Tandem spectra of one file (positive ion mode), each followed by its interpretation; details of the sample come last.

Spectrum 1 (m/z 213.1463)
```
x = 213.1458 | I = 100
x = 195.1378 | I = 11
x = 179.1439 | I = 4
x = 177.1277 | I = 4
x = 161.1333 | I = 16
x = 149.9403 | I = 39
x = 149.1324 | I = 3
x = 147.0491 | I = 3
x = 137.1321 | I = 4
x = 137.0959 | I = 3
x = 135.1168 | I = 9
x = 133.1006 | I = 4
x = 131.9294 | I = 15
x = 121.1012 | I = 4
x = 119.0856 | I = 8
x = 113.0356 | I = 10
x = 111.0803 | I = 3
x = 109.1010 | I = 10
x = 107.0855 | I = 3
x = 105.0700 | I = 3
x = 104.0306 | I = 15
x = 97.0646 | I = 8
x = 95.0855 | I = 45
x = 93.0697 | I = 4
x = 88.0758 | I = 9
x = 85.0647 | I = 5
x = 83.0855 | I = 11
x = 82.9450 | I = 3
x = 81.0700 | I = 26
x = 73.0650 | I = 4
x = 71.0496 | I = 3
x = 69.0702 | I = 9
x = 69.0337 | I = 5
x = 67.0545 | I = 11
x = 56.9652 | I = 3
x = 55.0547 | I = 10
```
Reads as inorganic or metal-containing ion. This scan alone may not settle the call. Estimated probability 0.78. Elutes at 2.9 min.

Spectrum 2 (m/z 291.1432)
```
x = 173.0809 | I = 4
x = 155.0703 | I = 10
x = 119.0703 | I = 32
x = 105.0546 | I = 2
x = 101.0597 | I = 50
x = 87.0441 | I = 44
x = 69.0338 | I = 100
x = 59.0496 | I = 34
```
Tentatively COC(=O)CC(C)OC(=O)CC(C)OC(=O)CC(C)O (C13H22O7, [M+H]+). Likely class: Carboxylic acids and derivatives. Estimated probability 0.54. Elutes at 2.7 min.
Assigned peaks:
  59.0496: C3H7O+
  69.0338: C4H5O+
  87.0441: C4H7O2+
  101.0597: C5H9O2+
  119.0703: C5H11O3+
  155.0703: C8H11O3+
Ranked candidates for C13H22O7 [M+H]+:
  0.54 COC(=O)CC(C)OC(=O)CC(C)OC(=O)CC(C)O
  0.04 3-[3-(4-hydroxybutanoyloxy)pentanoyloxy]butanoic acid, CCC(CC(=O)OC(C)CC(=O)O)OC(=O)CCCO
  0.42 something else

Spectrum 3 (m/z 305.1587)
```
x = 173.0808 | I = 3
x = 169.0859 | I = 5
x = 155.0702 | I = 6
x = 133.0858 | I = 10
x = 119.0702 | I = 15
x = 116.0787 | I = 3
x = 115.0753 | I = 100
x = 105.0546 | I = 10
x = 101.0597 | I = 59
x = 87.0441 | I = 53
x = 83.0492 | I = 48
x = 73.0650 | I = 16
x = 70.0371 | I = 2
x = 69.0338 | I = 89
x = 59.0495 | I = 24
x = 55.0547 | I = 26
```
C14H25O7+; most likely C14H24O7 as [M+H]+. No structure assigned. Estimated probability 0.82. Elutes at 2.9 min.
Assigned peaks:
  55.0547: C4H7+
  59.0495: C3H7O+
  69.0338: C4H5O+
  73.0650: C4H9O+
  83.0492: C5H7O+
  87.0441: C4H7O2+
  101.0597: C5H9O2+
  105.0546: C4H9O3+
  115.0753: C6H11O2+
  119.0702: C5H11O3+
  133.0858: C6H13O3+
  155.0702: C8H11O3+
  169.0859: C9H13O3+

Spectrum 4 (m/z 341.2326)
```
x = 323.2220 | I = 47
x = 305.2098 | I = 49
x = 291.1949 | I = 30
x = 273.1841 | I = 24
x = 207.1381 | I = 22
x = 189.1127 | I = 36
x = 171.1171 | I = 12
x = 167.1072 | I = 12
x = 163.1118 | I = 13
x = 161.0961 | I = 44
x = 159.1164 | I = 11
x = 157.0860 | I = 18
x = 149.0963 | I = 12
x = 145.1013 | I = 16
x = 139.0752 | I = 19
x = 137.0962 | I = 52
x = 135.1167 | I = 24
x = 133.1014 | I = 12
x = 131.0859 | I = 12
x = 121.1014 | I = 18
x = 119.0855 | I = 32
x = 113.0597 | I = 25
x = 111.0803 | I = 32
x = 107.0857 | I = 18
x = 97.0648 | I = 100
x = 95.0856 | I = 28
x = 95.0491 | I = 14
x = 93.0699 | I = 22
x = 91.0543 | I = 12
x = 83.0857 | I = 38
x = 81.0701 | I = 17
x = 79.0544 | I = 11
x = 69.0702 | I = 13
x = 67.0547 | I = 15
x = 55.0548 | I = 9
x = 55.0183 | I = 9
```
A weak lead: FA 19:3;O3, C19H32O5, [M+H]+. Estimated probability 0.50. Elutes at 2.9 min.
Assigned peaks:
  55.0183: C3H3O+
  55.0548: C4H7+
  67.0547: C5H7+
  69.0702: C5H9+
  79.0544: C6H7+
  81.0701: C6H9+
  83.0857: C6H11+
  91.0543: C7H7+
  93.0699: C7H9+
  95.0491: C6H7O+
  95.0856: C7H11+
  97.0648: C6H9O+
  107.0857: C8H11+
  111.0803: C7H11O+
  113.0597: C6H9O2+
  119.0855: C9H11+
  121.1014: C9H13+
  131.0859: C10H11+
  133.1014: C10H13+
  135.1167: C10H15+
  137.0962: C9H13O+
  139.0752: C8H11O2+
  145.1013: C11H13+
  149.0963: C10H13O+
  157.0860: C8H13O3+
  159.1164: C12H15+
  161.0961: C11H13O+
  163.1118: C11H15O+
  167.1072: C10H15O2+
  171.1171: C13H15+
  189.1127: C9H17O4+
  207.1381: C13H19O2+
  273.1841: C18H25O2+ (loss of CH8O3)
  291.1949: C18H27O3+ (loss of CH6O2)
  323.2220: C19H31O4+ (loss of H2O)

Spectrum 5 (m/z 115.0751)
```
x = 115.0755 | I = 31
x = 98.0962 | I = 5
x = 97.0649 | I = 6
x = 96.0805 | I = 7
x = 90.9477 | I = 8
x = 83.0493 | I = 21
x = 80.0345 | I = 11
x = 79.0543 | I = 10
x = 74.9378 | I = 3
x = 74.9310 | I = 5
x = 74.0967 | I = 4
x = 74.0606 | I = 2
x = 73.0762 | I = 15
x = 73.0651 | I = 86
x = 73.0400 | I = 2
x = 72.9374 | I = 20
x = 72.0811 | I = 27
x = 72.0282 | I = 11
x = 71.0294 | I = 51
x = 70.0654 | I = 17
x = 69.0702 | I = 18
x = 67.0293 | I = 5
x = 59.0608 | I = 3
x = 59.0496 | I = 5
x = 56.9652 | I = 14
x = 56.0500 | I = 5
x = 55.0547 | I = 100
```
Losses from the precursor: CH4O to 83.0493, C2H2O to 73.0651, CH2O2 to 69.0702, C2H4O2 to 55.0547. By mass alone: 97.0649 C6H9O+, 83.0493 C5H7O+, 73.0762 C3H9N2+, 73.0651 C4H9O+, 70.0654 C4H8N+, 69.0702 C5H9+, 59.0496 C3H7O+, 56.0500 C3H6N+, 55.0547 C4H7+. Elutes at 2.9 min.

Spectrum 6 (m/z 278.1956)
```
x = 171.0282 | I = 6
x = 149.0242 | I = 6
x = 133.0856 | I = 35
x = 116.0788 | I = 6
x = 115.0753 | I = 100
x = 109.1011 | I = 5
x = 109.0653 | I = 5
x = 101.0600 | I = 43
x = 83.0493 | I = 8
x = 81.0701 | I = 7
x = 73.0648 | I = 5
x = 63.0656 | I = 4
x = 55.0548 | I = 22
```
Best ion formula, uncertain: C13H28NO5+. Another ion of the same compound would help confirm this. Estimated probability 0.51. Elutes at 2.8 min.
Assigned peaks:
  55.0548: C4H7+
  73.0648: C4H9O+
  81.0701: C6H9+
  83.0493: C5H7O+
  101.0600: C5H9O2+
  109.0653: C7H9O+
  109.1011: C8H13+
  115.0753: C6H11O2+
  133.0856: C6H13O3+

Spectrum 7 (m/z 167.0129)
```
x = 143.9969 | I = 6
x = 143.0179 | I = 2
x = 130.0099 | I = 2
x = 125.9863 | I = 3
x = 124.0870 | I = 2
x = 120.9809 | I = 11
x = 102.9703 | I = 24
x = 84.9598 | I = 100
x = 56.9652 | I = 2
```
Reads as inorganic or metal-containing ion. Estimated probability 0.80. Elutes at 2.7 min.

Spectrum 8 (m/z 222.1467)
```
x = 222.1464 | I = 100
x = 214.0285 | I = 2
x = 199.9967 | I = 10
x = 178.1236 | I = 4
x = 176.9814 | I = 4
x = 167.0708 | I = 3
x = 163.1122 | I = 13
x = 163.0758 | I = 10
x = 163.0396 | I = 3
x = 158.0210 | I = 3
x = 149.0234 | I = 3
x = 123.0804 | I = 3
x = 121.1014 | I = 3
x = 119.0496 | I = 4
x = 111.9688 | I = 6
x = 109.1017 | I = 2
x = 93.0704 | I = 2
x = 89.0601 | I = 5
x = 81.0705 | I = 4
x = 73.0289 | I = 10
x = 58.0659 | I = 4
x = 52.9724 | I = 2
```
Composition C11H21NNaO2+; not identified further. Another ion of the same compound would help confirm this. Elutes at 2.7 min.

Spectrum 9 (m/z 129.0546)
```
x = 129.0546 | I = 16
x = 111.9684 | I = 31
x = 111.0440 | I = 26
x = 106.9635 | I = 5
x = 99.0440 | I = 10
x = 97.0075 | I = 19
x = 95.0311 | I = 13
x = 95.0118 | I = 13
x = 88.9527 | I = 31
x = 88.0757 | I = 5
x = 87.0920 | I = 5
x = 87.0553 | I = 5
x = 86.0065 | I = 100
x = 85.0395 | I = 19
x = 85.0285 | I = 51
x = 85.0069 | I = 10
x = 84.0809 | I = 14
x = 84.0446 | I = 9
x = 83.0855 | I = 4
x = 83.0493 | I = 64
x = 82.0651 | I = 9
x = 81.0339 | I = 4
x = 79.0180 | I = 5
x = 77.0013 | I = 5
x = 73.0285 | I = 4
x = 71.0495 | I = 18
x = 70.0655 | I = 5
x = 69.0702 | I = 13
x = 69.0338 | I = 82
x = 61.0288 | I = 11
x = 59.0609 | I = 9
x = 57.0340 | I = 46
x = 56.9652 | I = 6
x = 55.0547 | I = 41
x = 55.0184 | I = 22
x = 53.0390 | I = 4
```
Losses from the precursor: H2O to 111.0440, CH2O2 to 83.0493, C2H4O2 to 69.0338, C2H2O3 to 55.0547. By mass alone: 111.0440 C6H7O2+, 99.0440 C5H7O2+, 85.0395 C3H5N2O+, 85.0285 C4H5O2+, 84.0446 C4H6NO+, 83.0493 C5H7O+, 71.0495 C4H7O+, 69.0702 C5H9+, 69.0338 C4H5O+, 61.0288 C2H5O2+, 59.0609 C2H7N2+, 57.0340 C3H5O+, 55.0547 C4H7+, 55.0184 C3H3O+. Elutes at 2.7 min.

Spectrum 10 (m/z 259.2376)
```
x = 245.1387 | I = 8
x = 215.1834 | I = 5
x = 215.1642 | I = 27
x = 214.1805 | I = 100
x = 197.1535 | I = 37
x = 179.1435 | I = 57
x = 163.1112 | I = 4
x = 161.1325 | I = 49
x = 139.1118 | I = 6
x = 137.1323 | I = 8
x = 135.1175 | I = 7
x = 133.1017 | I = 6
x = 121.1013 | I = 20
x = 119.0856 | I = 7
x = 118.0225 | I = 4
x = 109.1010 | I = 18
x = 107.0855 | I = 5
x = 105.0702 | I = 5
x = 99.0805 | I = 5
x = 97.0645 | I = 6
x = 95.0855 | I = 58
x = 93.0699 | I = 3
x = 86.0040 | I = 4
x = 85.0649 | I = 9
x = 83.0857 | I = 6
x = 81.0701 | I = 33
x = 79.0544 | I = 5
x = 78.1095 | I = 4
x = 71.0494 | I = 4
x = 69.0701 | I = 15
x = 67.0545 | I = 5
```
C14H31N2O2+; most likely C14H30N2O2 as [M+H]+. No structure assigned. This scan alone may not settle the call. Estimated probability 0.75. Elutes at 3.0 min.
Assigned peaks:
  67.0545: C5H7+
  69.0701: C5H9+
  79.0544: C6H7+
  81.0701: C6H9+
  83.0857: C6H11+
  85.0649: C5H9O+
  95.0855: C7H11+
  97.0645: C6H9O+
  99.0805: C6H11O+
  105.0702: C8H9+
  107.0855: C8H11+
  109.1010: C8H13+
  119.0856: C9H11+
  121.1013: C9H13+
  133.1017: C10H13+
  135.1175: C10H15+
  137.1323: C10H17+
  139.1118: C9H15O+
  214.1805: C12H24NO2+ (loss of C2H7N)

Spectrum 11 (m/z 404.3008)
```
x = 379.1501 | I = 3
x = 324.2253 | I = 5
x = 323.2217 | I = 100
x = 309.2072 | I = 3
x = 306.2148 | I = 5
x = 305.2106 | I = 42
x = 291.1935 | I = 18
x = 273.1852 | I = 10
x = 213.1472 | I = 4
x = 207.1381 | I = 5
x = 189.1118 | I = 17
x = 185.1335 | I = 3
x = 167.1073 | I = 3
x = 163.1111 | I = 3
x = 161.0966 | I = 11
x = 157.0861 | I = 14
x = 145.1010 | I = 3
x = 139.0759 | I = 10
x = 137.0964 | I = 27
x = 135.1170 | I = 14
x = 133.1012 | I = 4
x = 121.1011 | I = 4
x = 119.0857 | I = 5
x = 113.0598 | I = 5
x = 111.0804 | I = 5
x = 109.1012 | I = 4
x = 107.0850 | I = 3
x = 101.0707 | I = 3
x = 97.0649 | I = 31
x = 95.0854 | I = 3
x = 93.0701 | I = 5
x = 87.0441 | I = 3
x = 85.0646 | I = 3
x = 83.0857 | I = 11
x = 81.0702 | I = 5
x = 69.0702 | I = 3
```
C21H42NO6+; most likely C21H38O6 as [M+NH4]+. No structure assigned. Estimated probability 0.84. Elutes at 2.9 min.
Assigned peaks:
  81.0702: C6H9+
  83.0857: C6H11+
  93.0701: C7H9+
  97.0649: C6H9O+
  109.1012: C8H13+
  111.0804: C7H11O+
  113.0598: C6H9O2+
  119.0857: C9H11+
  135.1170: C10H15+
  137.0964: C9H13O+
  139.0759: C8H11O2+
  157.0861: C8H13O3+
  161.0966: C11H13O+
  189.1118: C9H17O4+
  207.1381: C13H19O2+
  273.1852: C18H25O2+
  305.2106: C19H29O3+ (loss of C2H13NO3)
  323.2217: C19H31O4+ (loss of C2H11NO2)

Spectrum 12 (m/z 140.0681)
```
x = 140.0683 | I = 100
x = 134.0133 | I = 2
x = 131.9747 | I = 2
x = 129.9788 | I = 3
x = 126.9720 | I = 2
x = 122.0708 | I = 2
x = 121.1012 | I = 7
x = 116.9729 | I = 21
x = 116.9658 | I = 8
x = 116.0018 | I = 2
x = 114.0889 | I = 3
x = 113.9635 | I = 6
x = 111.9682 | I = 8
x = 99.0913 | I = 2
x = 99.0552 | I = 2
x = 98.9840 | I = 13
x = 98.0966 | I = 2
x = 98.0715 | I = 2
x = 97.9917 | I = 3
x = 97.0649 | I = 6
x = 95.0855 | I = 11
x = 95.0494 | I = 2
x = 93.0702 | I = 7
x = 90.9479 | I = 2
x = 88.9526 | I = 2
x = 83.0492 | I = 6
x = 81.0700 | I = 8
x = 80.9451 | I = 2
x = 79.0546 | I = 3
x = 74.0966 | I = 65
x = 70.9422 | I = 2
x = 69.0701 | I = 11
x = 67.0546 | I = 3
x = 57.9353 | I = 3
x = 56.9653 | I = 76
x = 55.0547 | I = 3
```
Best ion formula, uncertain: C5H11NNaO2+. The call may need more than this one scan. Much of the strong signal is not assigned to this ion. Elutes at 3.0 min.

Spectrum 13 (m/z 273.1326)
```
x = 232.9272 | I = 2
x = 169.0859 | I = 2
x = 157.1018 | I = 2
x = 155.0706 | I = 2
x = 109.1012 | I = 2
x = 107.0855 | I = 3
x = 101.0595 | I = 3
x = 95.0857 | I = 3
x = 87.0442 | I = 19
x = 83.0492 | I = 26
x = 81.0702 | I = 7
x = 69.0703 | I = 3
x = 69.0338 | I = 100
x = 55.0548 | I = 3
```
C13H21O6+; most likely C13H20O6 as [M+H]+. No structure assigned. Estimated probability 0.74. Elutes at 3.0 min.
Assigned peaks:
  69.0338: C4H5O+
  81.0702: C6H9+
  83.0492: C5H7O+
  87.0442: C4H7O2+
Ranked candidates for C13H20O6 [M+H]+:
  0.15 CC1CCC(=O)OC(C)CC(=O)OC(C)CC(=O)O1 (in silico)
  0.11 CC1CC(=O)OC(CCCC2OC(=O)CC(C)O2)O1
  0.05 CCC1CC(=O)OC(C)CC(=O)OC(C)CC(=O)O1
  0.04 C=C(C)C(=O)OCC(CO)(CO)COC(=O)C(=C)C
  0.65 something else

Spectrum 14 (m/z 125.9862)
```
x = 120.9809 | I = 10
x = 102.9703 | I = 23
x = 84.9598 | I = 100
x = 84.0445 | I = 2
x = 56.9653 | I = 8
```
Likely calcium adduct ion: CaC3H4NO2+. Estimated probability 0.65. Elutes at 2.9 min.

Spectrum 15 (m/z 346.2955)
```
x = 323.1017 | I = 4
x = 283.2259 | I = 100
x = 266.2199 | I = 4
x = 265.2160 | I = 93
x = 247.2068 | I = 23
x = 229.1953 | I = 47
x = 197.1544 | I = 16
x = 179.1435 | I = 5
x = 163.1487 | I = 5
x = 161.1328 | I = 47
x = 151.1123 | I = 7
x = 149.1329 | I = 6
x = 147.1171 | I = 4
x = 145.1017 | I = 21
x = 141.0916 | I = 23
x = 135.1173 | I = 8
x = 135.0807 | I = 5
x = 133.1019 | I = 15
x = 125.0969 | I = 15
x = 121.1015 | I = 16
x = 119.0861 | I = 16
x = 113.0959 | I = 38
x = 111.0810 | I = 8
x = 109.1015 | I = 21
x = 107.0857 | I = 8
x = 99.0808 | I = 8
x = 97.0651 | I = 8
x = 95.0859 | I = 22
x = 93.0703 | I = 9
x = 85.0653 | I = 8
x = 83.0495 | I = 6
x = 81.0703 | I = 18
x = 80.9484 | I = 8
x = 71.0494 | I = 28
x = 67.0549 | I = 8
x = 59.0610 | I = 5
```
C19H40NO4+; most likely C19H36O4 as [M+NH4]+. No structure assigned. Estimated probability 0.85. Elutes at 2.9 min.
Assigned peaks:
  67.0549: C5H7+
  71.0494: C4H7O+
  81.0703: C6H9+
  83.0495: C5H7O+
  85.0653: C5H9O+
  93.0703: C7H9+
  95.0859: C7H11+
  97.0651: C6H9O+
  99.0808: C6H11O+
  107.0857: C8H11+
  109.1015: C8H13+
  111.0810: C7H11O+
  113.0959: C7H13O+
  119.0861: C9H11+
  121.1015: C9H13+
  125.0969: C8H13O+
  133.1019: C10H13+
  135.0807: C9H11O+
  135.1173: C10H15+
  141.0916: C8H13O2+
  145.1017: C11H13+
  147.1171: C11H15+
  149.1329: C11H17+
  151.1123: C10H15O+
  161.1328: C12H17+
  163.1487: C12H19+
  179.1435: C12H19O+
  229.1953: C17H25+
  247.2068: C17H27O+ (loss of C2H13NO3)
  265.2160: C17H29O2+ (loss of C2H11NO2)
  283.2259: C17H31O3+ (loss of C2H9NO)

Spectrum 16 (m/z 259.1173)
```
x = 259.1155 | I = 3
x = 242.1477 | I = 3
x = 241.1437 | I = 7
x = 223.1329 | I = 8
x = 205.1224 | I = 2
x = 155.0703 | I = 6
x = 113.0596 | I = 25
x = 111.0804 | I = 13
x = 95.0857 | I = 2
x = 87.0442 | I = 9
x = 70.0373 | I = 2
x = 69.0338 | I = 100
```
C12H19O6+; most likely C12H18O6 as [M+H]+. No structure assigned. Estimated probability 0.79. Elutes at 2.7 min.
Assigned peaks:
  69.0338: C4H5O+
  87.0442: C4H7O2+
  111.0804: C7H11O+
  113.0596: C6H9O2+
  155.0703: C8H11O3+
  259.1155: precursor
Ranked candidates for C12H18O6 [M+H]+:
  0.33 C=C(C)C(=O)OCCOOCCOC(=O)C(=C)C
  0.13 2-[2-(2-methylprop-2-enoyloxy)ethoxy]ethyl 3-oxobutanoate, C=C(C)C(=O)OCCOCCOC(=O)CC(C)=O
  0.54 something else

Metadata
Source given for the study: environmental samples
Acquired on: Q Exactive
Preparation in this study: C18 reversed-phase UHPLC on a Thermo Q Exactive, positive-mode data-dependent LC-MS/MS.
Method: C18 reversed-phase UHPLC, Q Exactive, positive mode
Data set: EMP 500 Metabolomics
